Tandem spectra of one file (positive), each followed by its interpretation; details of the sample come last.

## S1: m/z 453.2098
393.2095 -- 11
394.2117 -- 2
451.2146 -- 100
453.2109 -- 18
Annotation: Composition C18H38KO10+; not identified further. This ion alone may not settle the call. Some main peaks are unassigned, so the spectrum may be mixed. It comes off at 2.6 min.

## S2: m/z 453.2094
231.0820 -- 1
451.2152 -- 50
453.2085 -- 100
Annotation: Composition C18H38KO10+; not identified further. This ion alone may not settle the call. It comes off at 2.6 min.

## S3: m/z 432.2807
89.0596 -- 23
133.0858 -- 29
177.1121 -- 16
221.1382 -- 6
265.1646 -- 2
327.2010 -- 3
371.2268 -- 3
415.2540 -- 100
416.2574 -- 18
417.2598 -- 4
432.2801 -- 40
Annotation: [M+NH4]+ of C18H38O10, probably Nonaethylene glycol, OCCOCCOCCOCCOCCOCCOCCOCCOCCO. Class: Organooxygen compounds. Estimated probability 0.87. It comes off at 2.6 min.
Assigned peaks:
89.0596: C4H9O2+
177.1121: C8H17O4+
221.1382: C10H21O5+
415.2540: C18H39O10+ (loss of NH3)
432.2801: precursor
Structure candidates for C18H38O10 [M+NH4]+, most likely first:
Nonaethylene glycol, OCCOCCOCCOCCOCCOCCOCCOCCOCCO: 0.87
something else: 0.13

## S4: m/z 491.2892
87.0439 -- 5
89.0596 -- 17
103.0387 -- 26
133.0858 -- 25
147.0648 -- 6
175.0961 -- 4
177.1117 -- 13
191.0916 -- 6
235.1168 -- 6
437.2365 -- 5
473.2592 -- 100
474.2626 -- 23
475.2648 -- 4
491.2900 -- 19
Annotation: Best ion formula, uncertain: C28H44O5P+. This spectrum alone may not be enough to confirm it. It comes off at 2.7 min.

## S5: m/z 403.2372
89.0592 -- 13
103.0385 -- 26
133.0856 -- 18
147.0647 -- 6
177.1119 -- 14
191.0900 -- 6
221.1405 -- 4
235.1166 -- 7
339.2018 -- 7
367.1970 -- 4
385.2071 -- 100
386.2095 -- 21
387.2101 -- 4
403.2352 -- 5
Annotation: Reads as magnesium adduct ion (MgC14H36N4O6Na+). Estimated probability 0.73. It comes off at 2.5 min.

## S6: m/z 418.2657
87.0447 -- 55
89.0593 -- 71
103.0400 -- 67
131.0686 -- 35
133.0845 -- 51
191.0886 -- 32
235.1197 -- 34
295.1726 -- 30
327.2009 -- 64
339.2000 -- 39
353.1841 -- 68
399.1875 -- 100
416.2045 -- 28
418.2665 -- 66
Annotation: Losses from the precursor: C3H9NO2 to 327.2009. Low-mass fragments fit 89.0593 C4H9O2+, 87.0447 C4H7O2+. It comes off at 2.5 min.

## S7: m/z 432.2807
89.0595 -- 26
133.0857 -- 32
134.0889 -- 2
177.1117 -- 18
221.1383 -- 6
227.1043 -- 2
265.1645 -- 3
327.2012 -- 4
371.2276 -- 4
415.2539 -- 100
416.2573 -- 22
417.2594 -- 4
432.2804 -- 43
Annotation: [M+NH4]+ of C18H38O10, probably Nonaethylene glycol, OCCOCCOCCOCCOCCOCCOCCOCCOCCO. Class: Organooxygen compounds. Estimated probability 0.87. It comes off at 2.6 min.
Assigned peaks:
89.0595: C4H9O2+
177.1117: C8H17O4+
221.1383: C10H21O5+
415.2539: C18H39O10+ (loss of NH3)
432.2804: precursor
Structure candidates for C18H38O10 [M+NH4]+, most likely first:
Nonaethylene glycol, OCCOCCOCCOCCOCCOCCOCCOCCOCCO: 0.87
something else: 0.13

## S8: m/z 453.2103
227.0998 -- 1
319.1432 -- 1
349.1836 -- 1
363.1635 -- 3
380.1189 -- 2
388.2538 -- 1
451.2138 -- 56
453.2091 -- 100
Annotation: Composition C18H38KO10+; not identified further. This ion alone may not settle the call. It comes off at 2.6 min.

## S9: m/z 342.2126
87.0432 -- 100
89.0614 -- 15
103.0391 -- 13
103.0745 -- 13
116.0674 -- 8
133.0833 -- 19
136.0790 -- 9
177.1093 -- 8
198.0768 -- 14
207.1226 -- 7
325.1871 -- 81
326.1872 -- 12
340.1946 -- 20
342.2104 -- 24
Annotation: Best ion formula, uncertain: C14H32NO8+. Estimated probability 0.58. It comes off at 2.7 min.
Assigned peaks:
87.0432: C4H7O2+
103.0391: C4H7O3+
103.0745: C5H11O2+
207.1226: C9H19O5+
325.1871: C14H29O8+ (loss of NH3)
342.2104: precursor
Structure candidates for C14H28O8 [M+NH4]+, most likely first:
formylmethyl hexaethylene glycol, O=CCOCCOCCOCCOCCOCCOCCO: 0.38
something else: 0.62

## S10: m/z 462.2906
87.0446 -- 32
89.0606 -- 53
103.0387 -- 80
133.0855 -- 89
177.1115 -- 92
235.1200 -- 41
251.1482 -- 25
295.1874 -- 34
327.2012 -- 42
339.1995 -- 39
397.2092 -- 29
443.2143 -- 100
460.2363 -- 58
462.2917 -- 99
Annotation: Best ion formula, uncertain: C19H44NO11+. Estimated probability 0.80. It comes off at 2.7 min.
Assigned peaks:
87.0446: C4H7O2+
103.0387: C4H7O3+
177.1115: C8H17O4+
235.1200: C13H17NO3+•
251.1482: C11H23O6+
327.2012: C14H31O8+
462.2917: precursor

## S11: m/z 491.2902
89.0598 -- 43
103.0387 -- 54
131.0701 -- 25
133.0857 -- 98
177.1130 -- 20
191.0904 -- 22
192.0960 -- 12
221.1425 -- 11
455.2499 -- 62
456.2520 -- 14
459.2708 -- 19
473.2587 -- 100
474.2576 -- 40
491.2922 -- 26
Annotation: Best ion formula, uncertain: C28H44O5P+. This spectrum alone may not be enough to confirm it. It comes off at 2.7 min.

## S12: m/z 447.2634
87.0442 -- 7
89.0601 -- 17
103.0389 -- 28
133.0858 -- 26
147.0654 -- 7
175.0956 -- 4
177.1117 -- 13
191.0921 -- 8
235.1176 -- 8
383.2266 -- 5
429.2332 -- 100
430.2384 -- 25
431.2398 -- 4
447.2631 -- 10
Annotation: Low-mass fragments fit 103.0389 C4H7O3+, 89.0601 C4H9O2+, 87.0442 C4H7O2+. It comes off at 2.6 min.

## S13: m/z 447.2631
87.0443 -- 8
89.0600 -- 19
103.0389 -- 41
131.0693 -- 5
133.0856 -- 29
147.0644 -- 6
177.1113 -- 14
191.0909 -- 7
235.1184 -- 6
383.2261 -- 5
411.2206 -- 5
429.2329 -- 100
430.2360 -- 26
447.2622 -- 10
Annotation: Low-mass fragments fit 103.0389 C4H7O3+, 89.0600 C4H9O2+, 87.0443 C4H7O2+. It comes off at 2.6 min.

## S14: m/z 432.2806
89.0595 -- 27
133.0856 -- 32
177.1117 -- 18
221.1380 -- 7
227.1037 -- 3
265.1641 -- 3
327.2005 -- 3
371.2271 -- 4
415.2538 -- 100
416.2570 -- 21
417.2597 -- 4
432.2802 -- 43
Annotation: [M+NH4]+ of C18H38O10, probably Nonaethylene glycol, OCCOCCOCCOCCOCCOCCOCCOCCOCCO. Class: Organooxygen compounds. Estimated probability 0.87. It comes off at 2.6 min.
Assigned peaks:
89.0595: C4H9O2+
177.1117: C8H17O4+
221.1380: C10H21O5+
415.2538: C18H39O10+ (loss of NH3)
432.2802: precursor
Structure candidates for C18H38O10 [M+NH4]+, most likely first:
Nonaethylene glycol, OCCOCCOCCOCCOCCOCCOCCOCCOCCO: 0.87
something else: 0.13

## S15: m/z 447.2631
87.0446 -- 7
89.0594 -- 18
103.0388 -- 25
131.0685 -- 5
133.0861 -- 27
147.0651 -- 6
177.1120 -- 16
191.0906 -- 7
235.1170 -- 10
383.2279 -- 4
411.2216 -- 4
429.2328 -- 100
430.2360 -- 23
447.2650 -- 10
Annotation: Low-mass fragments fit 103.0388 C4H7O3+, 89.0594 C4H9O2+, 87.0446 C4H7O2+. It comes off at 2.6 min.

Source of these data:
Species: Homo sapiens
MS platform: maXis
Study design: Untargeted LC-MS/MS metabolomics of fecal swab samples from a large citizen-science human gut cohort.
Material: feces
Clinical group: healthy
Extract: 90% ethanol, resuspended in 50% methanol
Data set: AmericanGut3K dataset
MassIVE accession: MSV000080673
